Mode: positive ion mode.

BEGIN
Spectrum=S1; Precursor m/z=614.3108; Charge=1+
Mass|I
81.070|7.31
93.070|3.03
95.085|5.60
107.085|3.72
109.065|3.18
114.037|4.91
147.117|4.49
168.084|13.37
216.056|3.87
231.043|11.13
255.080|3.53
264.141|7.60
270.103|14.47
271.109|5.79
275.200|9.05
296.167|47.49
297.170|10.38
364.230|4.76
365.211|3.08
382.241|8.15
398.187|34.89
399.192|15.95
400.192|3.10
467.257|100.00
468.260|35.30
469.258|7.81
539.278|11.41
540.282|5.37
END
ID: C29H48N3O9S+; most likely C29H47N3O9S as [M+H]+. No structure assigned. This ion alone may not settle the call. Estimated probability 0.81. RT 259 s.
Fragment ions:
  81.070: C6H9+
  95.085: C7H11+
  114.037: C5H8NS+
  147.117: C11H15+
  168.084: C9H14NS+
  264.141: C15H22NOS+
  270.103: C18H12N3+
  275.200: C18H27O2+
  296.167: C16H26NO2S+
  364.230: C21H34NO2S+
  382.241: C21H36NO3S+
  539.278: C27H43N2O7S+ (C2H5NO2 lost)

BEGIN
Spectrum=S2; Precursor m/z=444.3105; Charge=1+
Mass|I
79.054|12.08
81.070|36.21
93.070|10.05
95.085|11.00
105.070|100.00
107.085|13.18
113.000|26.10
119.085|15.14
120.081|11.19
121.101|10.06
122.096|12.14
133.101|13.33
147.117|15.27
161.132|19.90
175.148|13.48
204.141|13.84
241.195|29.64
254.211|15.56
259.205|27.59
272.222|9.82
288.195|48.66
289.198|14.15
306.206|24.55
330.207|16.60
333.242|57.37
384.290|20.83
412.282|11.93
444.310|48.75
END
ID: Mass differences fit C2H4O2 to 384.290. Tentative formulas, best first: C27H42NO4+ (score 0.59, explains 87%). Under C27H42NO4+: fragment formulas: 412.282 C26H38NO3+, 384.290 C25H38NO2+, 333.242 C21H33O3+, 330.207 C20H28NO3+, 306.206 C18H28NO3+, 288.195 C18H26NO2+, 272.222 C15H30NO3+, 259.205 C18H27O+, 254.211 C15H28NO2+, 241.195 C18H25+, 175.148 C13H19+, 161.132 C12H17+, 147.117 C11H15+, 133.101 C10H13+, 122.096 C8H12N+, 120.081 C8H10N+, 119.085 C9H11+, 107.085 C8H11+, 105.070 C8H9+, 95.085 C7H11+, 93.070 C7H9+, 81.070 C6H9+, 79.054 C6H7+. RT 258 s.

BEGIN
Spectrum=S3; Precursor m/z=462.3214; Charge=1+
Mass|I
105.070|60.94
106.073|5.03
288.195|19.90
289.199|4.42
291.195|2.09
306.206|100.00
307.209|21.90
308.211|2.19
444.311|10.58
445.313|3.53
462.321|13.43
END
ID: Tentative composition C27H44NO5+. This scan alone may not settle the call. Estimated probability 0.72. RT 254 s.
Fragment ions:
  105.070: C8H9+
  288.195: C18H26NO2+ (C9H18O3 lost)
  306.206: C18H28NO3+ (C9H16O2 lost)
  444.311: C27H42NO4+ (H2O lost)
  462.321: C27H44NO5+ (precursor)

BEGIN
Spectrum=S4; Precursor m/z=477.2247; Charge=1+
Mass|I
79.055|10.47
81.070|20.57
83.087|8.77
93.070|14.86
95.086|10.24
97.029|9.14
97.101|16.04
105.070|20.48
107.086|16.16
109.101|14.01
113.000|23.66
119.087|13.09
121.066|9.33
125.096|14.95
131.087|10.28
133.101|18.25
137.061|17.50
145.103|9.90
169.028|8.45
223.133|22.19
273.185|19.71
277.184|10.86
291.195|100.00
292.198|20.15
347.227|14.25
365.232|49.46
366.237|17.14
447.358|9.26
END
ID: Tentative composition C24H33N2O8+. This spectrum alone may not be enough to confirm it. Estimated probability 0.77. RT 248 s.
Fragment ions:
  79.055: C6H7+
  81.070: C6H9+
  93.070: C7H9+
  95.086: C7H11+
  97.029: C5H5O2+
  97.101: C7H13+
  105.070: C8H9+
  107.086: C8H11+
  109.101: C8H13+
  125.096: C8H13O+
  133.101: C10H13+
  223.133: C13H19O3+
  273.185: C18H25O2+
  291.195: C18H27O3+ (C6H6N2O5 lost)
  365.232: C21H33O5+ (C3N2O3 lost)

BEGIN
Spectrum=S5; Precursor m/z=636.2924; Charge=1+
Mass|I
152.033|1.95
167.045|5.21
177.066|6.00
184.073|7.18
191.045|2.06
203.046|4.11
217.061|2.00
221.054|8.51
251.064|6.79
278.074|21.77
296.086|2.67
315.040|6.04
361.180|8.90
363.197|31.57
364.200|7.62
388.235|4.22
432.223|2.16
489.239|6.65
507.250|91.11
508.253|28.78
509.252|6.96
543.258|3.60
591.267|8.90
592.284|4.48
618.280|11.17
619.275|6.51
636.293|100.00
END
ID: C29H47N3NaO9S+; most likely C29H47N3O9S as [M+Na]+. No structure assigned. Estimated probability 0.86. RT 259 s.
Fragment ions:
  167.045: C7H7N2O3+
  177.066: C9H9N2O2+
  184.073: C10H11NNaO+
  221.054: C8H10N2NaO4+
  507.250: C24H40N2NaO6S+ (C5H7NO3 lost)
  618.280: C29H45N3NaO8S+ (H2O lost)
  636.293: C29H47N3NaO9S+ (precursor)

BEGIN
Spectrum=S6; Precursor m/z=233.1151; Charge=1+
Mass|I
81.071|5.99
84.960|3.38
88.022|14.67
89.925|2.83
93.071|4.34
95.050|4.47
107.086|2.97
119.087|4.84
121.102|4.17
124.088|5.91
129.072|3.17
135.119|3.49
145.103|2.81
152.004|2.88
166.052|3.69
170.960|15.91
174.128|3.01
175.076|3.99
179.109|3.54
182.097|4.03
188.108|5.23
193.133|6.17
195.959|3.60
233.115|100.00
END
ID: Composition C12H18NaO3+; not identified further. This ion alone may not settle the call. RT 258 s.

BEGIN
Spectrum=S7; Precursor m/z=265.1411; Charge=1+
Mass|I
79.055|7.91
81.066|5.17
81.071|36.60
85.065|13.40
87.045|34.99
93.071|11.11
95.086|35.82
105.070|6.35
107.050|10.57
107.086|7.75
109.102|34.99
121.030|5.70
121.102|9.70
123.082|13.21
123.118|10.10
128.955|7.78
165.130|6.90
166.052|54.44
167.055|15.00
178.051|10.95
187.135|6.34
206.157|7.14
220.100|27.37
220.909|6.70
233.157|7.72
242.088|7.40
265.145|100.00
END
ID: By mass alone: 123.118 C9H15+, 107.086 C8H11+, 95.086 C7H11+, 93.071 C7H9+, 87.045 C4H7O2+, 85.065 C5H9O+, 81.071 C6H9+, 79.055 C6H7+. RT 251 s.

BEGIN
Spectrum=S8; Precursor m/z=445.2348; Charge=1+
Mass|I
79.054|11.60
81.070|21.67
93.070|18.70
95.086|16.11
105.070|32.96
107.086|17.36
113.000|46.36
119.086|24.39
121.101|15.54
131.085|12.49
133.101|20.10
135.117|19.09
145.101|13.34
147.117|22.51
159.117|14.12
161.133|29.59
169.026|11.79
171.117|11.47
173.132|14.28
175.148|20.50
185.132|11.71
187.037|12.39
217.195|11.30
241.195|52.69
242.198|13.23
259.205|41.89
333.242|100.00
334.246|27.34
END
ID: C22H38O7P+; most likely C22H37O7P as [M+H]+. No structure assigned. Estimated probability 0.85. RT 256 s.
Fragment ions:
  79.054: C6H7+
  81.070: C6H9+
  93.070: C7H9+
  95.086: C7H11+
  105.070: C8H9+
  107.086: C8H11+
  113.000: CH6O4P+
  119.086: C9H11+
  131.085: C10H11+
  133.101: C10H13+
  135.117: C10H15+
  145.101: C11H13+
  147.117: C11H15+
  159.117: C12H15+
  161.133: C12H17+
  169.026: C4H10O5P+
  171.117: C13H15+
  173.132: C13H17+
  175.148: C13H19+
  185.132: C14H17+
  187.037: C4H12O6P+
  217.195: C16H25+
  241.195: C18H25+
  259.205: C18H27O+ (C4H11O6P lost)
  333.242: C21H33O3+ (CH5O4P lost)
Structure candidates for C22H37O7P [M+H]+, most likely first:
  CCC=CCC=CCC=CCC=CCCCCC(=O)OCC(O)COP(=O)(O)OC (in silico): 0.08
  CCC=CCC=CCC=CCC=CCCCCC(=O)OC(CO)COP(=O)(O)OC (in silico): 0.03
  other: 0.89

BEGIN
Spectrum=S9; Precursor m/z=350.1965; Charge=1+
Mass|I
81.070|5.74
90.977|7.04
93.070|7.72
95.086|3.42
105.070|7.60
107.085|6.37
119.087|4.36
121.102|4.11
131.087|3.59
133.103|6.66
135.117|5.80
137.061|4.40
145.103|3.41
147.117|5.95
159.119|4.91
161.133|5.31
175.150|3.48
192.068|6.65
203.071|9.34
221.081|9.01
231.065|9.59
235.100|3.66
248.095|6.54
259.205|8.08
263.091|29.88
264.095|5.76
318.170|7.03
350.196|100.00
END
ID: Tentative composition C19H28NO5+. This spectrum alone may not be enough to confirm it. Estimated probability 0.68. RT 251 s.
Fragment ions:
  81.070: C6H9+
  93.070: C7H9+
  95.086: C7H11+
  105.070: C8H9+
  107.085: C8H11+
  135.117: C10H15+
  147.117: C11H15+
  161.133: C12H17+ (C7H11NO5 lost)
  203.071: C12H11O3+ (C7H17NO2 lost)
  221.081: C12H13O4+ (C7H15NO lost)
  235.100: C16H13NO+•
  259.205: C18H27O+ (CHNO4 lost)
  263.091: C14H15O5+ (C5H13N lost)
  318.170: C18H24NO4+ (CH4O lost)
  350.196: C19H28NO5+ (precursor)

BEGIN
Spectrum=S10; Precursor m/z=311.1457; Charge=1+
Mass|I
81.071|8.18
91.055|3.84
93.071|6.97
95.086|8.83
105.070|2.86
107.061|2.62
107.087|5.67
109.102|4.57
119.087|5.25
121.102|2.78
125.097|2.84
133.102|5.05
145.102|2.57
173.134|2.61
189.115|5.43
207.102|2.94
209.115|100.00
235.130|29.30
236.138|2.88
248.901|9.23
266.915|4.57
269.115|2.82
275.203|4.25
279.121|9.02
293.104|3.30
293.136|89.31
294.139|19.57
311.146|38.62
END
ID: C14H24NaO6+; most likely C14H24O6 as [M+Na]+. No structure assigned. Estimated probability 0.79. RT 257 s.
Fragment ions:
  81.071: C6H9+
  93.071: C7H9+
  95.086: C7H11+
  109.102: C8H13+
  209.115: C10H18NaO3+ (C4H6O3 lost)
  235.130: C12H20NaO3+ (C2H4O3 lost)
  279.121: C13H20NaO5+ (CH4O lost)
  293.136: C14H22NaO5+ (H2O lost)
  311.146: C14H24NaO6+ (precursor)

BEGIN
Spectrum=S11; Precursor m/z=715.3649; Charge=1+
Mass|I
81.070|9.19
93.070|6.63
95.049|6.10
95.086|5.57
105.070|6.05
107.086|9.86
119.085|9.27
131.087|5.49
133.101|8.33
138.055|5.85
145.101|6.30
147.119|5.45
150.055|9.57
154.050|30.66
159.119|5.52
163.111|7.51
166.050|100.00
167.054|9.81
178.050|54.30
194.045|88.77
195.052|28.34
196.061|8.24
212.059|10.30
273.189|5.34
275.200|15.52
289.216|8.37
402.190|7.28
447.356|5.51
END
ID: By mass alone: 145.101 C11H13+, 133.101 C10H13+, 119.085 C9H11+, 107.086 C8H11+, 105.070 C8H9+, 95.086 C7H11+, 93.070 C7H9+, 81.070 C6H9+. RT 257 s.

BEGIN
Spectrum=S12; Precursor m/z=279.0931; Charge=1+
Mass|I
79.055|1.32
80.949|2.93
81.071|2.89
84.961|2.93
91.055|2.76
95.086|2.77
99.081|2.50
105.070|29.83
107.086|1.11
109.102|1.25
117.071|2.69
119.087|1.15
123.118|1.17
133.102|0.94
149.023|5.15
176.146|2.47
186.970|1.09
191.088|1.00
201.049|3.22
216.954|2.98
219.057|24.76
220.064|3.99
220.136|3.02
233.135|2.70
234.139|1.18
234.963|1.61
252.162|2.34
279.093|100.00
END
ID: Tentative composition C18H16OP+. RT 248 s.

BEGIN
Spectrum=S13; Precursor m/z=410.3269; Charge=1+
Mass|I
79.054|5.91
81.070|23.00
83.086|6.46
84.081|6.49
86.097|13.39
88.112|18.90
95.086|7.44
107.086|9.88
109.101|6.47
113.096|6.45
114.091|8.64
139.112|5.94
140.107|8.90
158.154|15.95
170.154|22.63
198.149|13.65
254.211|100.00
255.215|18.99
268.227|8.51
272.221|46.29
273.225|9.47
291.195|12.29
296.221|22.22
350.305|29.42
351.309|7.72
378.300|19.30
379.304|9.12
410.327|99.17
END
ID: Tentative composition C24H44NO4+. This scan alone may not settle the call. Estimated probability 0.51. RT 251 s.
Fragment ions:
  79.054: C6H7+
  81.070: C6H9+
  83.086: C6H11+
  84.081: C5H10N+
  86.097: C5H12N+
  88.112: C5H14N+
  95.086: C7H11+
  107.086: C8H11+
  109.101: C8H13+
  113.096: C7H13O+
  114.091: C6H12NO+
  139.112: C9H15O+
  140.107: C8H14NO+
  158.154: C9H20NO+
  170.154: C10H20NO+
  198.149: C11H20NO2+
  254.211: C15H28NO2+ (C9H16O2 lost)
  268.227: C16H30NO2+ (C8H14O2 lost)
  272.221: C15H30NO3+ (C9H14O lost)
  296.221: C17H30NO3+ (C7H14O lost)
  350.305: C22H40NO2+ (C2H4O2 lost)
  378.300: C23H40NO3+ (CH4O lost)
  410.327: C24H44NO4+ (precursor)

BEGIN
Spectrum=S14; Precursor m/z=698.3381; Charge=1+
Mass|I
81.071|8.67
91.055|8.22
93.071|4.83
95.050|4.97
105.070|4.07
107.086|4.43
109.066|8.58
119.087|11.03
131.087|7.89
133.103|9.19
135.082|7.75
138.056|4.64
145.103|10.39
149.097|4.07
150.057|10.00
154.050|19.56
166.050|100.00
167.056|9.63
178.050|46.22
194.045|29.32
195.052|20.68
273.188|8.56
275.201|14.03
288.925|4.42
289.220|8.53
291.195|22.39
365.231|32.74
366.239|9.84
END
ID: By mass alone: 109.066 C7H9O+, 91.055 C7H7+, 81.071 C6H9+. RT 251 s.

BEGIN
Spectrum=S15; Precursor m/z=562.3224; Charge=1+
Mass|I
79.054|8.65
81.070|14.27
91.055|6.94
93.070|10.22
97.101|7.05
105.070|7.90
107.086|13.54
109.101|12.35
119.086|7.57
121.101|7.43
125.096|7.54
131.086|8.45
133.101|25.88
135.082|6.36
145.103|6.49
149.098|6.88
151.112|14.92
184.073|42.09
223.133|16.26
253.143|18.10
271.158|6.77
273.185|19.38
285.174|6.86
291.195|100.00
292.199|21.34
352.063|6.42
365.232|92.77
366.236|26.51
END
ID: By mass alone: 133.101 C10H13+, 131.086 C10H11+, 119.086 C9H11+, 109.101 C8H13+, 107.086 C8H11+, 105.070 C8H9+, 97.101 C7H13+, 93.070 C7H9+, 91.055 C7H7+, 81.070 C6H9+, 79.054 C6H7+. RT 248 s.

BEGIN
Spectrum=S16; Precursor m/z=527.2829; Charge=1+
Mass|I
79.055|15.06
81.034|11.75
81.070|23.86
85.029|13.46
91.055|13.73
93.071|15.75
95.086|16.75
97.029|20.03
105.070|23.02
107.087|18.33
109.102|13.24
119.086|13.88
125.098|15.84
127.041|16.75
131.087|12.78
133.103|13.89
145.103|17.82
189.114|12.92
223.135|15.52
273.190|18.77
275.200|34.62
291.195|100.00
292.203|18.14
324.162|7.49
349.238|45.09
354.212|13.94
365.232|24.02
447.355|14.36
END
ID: Mass differences fit C6H10O5 to 365.232. By mass alone: 131.087 C10H11+, 119.086 C9H11+, 109.102 C8H13+, 107.087 C8H11+, 105.070 C8H9+, 97.029 C5H5O2+, 95.086 C7H11+, 93.071 C7H9+, 91.055 C7H7+, 85.029 C4H5O2+, 81.070 C6H9+, 81.034 C5H5O+, 79.055 C6H7+. RT 247 s.

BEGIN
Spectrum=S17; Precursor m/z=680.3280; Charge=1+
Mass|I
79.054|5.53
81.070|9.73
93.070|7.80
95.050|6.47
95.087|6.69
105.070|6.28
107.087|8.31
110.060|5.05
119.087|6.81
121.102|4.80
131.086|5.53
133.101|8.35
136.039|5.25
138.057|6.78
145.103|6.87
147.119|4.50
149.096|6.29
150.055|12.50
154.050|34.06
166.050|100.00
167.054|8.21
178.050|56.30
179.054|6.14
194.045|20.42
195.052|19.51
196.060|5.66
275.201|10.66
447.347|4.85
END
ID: By mass alone: 133.101 C10H13+, 131.086 C10H11+, 105.070 C8H9+, 95.087 C7H11+, 95.050 C6H7O+, 93.070 C7H9+, 81.070 C6H9+, 79.054 C6H7+. RT 256 s.

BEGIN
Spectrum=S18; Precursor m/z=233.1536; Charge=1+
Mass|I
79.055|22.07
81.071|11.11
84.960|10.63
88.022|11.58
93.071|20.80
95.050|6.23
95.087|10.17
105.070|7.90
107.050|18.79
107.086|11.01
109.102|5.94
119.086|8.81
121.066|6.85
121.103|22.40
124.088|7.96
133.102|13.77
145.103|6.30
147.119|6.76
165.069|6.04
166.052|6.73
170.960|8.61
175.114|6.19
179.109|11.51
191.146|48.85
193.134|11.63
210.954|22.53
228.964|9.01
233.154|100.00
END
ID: Composition C15H21O2+; not identified further. RT 248 s.

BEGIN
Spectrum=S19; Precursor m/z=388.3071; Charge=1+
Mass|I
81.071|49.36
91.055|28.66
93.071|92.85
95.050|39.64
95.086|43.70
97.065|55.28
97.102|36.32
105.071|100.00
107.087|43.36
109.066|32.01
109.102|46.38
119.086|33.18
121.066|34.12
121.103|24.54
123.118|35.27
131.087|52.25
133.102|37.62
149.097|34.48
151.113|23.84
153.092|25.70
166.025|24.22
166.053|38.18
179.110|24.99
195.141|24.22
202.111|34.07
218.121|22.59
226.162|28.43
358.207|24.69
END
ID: Tentative composition C21H42NO5+. RT 250 s.

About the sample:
Species: Zea mays with Bacillus subtilis
MS platform: Q-Exactive
Preparation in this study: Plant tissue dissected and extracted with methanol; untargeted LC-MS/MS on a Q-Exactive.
Run details: material: corn plant tissue; extract: methanol; treatment: Bacillus subtilis inoculation
Title: Corn-Bacillus Interaction V
Keywords: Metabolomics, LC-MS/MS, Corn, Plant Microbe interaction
